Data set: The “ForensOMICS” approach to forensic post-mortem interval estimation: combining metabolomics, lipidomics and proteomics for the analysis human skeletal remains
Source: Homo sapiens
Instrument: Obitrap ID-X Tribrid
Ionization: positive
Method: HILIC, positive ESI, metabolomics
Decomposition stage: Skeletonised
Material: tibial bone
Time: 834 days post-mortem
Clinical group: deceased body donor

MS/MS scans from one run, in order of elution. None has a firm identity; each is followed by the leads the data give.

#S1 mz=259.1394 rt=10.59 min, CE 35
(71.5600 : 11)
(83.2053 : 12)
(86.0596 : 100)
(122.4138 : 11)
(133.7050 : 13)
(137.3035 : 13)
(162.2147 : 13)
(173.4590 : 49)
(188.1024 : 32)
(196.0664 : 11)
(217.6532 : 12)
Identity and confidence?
Ion formula probably C10H19N4O4+. Some main peaks are unassigned, so the spectrum may be mixed.

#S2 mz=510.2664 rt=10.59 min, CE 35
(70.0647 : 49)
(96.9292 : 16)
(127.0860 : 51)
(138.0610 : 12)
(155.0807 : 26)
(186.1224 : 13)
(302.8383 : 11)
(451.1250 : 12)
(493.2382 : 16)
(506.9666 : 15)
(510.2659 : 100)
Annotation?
Mass differences fit NH3 to 493.2382. Main product ions: 493.2382 C22H33N6O7+, 186.1224 C8H16N3O2+, 155.0807 C7H11N2O2+, 127.0860 C6H11N2O+, 70.0647 C4H8N+. Ion formula probably C22H36N7O7+. Estimated probability 0.50.
Ranked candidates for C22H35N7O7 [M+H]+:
CC(NC(=O)C1CCCN1C(=O)CNC(=O)C1CC(O)CN1C(=O)C1CCCN1C(=O)CN)C(N)=O (in silico): 13%
something else: 87%

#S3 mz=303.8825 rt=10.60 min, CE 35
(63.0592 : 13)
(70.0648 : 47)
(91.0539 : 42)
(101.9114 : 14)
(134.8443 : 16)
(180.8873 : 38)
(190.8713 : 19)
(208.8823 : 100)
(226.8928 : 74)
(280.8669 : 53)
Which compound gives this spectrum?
Reads as inorganic or metal-containing ion. Estimated probability 0.80. The spectrum may be mixed.

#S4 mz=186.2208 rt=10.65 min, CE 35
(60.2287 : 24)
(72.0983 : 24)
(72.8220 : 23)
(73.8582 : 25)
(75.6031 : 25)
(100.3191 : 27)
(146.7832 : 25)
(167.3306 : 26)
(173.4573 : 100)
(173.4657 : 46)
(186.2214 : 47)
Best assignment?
The ion is C12H28N+. A better scan would help confirm this. Some main peaks are unassigned, so the spectrum may be mixed.

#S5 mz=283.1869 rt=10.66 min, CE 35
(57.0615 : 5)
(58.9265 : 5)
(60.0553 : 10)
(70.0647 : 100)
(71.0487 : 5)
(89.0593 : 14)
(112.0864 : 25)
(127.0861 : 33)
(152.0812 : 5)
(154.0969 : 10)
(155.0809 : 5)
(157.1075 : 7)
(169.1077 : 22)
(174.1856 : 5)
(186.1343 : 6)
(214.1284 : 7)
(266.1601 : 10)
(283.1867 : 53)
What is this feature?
Ion C12H23N6O2+, likely [M+H]+ of C12H22N6O2; structure open. Estimated probability 0.84.

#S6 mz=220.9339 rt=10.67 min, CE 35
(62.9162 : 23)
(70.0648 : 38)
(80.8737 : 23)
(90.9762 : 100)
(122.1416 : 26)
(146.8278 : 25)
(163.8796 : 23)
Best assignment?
Reads as inorganic or metal-containing ion. Estimated probability 0.65.

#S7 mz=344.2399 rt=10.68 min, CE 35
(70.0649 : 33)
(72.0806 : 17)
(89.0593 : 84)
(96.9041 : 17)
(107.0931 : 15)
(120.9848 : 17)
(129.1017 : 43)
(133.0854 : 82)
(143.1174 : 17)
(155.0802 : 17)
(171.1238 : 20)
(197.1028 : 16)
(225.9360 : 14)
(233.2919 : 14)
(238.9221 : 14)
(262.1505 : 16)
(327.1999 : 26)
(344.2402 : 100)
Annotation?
Formula: undetermined. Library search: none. The spectrum may be mixed.

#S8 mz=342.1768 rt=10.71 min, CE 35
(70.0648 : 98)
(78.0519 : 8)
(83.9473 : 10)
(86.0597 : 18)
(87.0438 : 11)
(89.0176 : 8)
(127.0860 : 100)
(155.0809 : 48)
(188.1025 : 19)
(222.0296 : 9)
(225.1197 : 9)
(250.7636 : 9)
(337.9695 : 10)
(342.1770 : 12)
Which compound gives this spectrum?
Formula: undetermined. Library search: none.

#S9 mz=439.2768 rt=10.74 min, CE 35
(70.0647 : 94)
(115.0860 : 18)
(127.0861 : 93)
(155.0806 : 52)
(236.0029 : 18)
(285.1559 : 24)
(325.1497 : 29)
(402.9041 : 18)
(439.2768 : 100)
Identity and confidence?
Formula: undetermined. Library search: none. The spectrum may be mixed.

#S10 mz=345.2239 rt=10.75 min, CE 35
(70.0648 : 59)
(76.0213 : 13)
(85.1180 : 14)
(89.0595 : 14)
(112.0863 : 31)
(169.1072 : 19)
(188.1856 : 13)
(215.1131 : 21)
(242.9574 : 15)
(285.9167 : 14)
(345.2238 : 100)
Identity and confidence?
Ion C14H29N6O4+, likely [M+H]+ of C14H28N6O4; structure open. A better scan would help confirm this. Estimated probability 0.90.

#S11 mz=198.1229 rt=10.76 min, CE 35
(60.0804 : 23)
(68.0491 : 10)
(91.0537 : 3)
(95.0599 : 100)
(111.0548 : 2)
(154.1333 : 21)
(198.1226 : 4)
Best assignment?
Mass differences fit CO2 to 154.1333. [M+H]+ of C9H15N3O2, probably Hercynine, C[N+](C)(C)C(Cc1cnc[nH]1)C(=O)[O-]. Estimated probability 0.71.
Ranked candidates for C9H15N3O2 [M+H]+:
Hercynine, C[N+](C)(C)C(Cc1cnc[nH]1)C(=O)[O-]: 71%
something else: 29%

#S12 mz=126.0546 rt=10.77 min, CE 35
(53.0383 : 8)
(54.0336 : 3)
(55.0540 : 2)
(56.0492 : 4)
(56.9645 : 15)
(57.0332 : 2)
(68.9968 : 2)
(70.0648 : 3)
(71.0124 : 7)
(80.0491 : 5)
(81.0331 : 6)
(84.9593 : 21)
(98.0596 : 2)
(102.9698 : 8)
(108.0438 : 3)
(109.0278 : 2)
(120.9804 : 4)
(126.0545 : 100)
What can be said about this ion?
Mass differences fit H2O to 108.0438, CH3NO to 81.0331, CH2O2 to 80.0491. Fragments: 108.0438 C6H6NO+, 81.0331 C5H5O+, 80.0491 C5H6N+, 71.0124 C3H3O2+, 56.0492 C3H6N+, 53.0383 C4H5+. Ion C6H8NO2+, likely [M+H]+ of C6H7NO2; structure open.

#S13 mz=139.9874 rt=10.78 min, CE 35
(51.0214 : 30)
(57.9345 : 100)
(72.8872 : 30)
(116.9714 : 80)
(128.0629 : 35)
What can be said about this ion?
Reads as inorganic or metal-containing ion. Estimated probability 0.65.

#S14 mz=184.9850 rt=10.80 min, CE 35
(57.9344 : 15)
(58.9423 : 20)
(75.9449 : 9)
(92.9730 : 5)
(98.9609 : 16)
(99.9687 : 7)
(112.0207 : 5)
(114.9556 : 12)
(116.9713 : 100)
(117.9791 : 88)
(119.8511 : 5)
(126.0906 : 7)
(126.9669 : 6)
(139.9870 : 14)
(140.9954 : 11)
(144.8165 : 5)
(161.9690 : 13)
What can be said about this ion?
Reads as inorganic or metal-containing ion. Estimated probability 0.80.

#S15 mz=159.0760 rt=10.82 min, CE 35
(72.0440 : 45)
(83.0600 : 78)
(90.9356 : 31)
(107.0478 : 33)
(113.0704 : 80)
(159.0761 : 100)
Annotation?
Mass differences fit CH2O2 to 113.0704. Tentatively 5-hydroxyectoine, CC1=NC(C(=O)O)C(O)CN1 (C6H10N2O3, [M+H]+). Estimated probability 0.59. The spectrum may be mixed.
Ranked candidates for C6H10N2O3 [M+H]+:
5-hydroxyectoine, CC1=NC(C(=O)O)C(O)CN1: 59%
5-hydroxy-2-methylidene-1,3-diazinane-4-carboxylic acid, C=C1NCC(O)C(C(=O)O)N1: 11%
O=C(O)C1CCN=C(CO)N1: 4%
something else: 26%
